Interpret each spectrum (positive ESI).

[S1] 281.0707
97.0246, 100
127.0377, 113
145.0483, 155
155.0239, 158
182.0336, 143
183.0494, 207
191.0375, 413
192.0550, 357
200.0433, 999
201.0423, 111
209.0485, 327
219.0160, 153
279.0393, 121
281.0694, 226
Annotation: Candidate ion formulas, none certain: C11H13N4O3S+ (score 0.46, explains 80%). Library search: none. Retention 0.3 min.

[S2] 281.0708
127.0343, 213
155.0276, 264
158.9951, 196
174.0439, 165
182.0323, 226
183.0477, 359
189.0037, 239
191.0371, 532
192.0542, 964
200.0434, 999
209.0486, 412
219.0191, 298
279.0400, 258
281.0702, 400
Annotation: Probably not a sample metabolite as such: calcium adduct ion, CaC12H17O5+. Retention 0.2 min.

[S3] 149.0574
105.0297, 125 <C5H6NaO+ loss of C2H4O>
130.0041, 15
131.9940, 28
149.0577, 999 <C7H10NaO2+ (precursor)>
Annotation: Best ion formula, uncertain: C7H10NaO2+. Retention 0.1 min.

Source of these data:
Sample origin: Homo sapiens
Mass spectrometer: maXis
Study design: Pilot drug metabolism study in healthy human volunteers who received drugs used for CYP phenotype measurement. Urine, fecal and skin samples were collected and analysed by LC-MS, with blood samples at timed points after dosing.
Clinical group: healthy
Material: skin
Title: DrugMetabolism
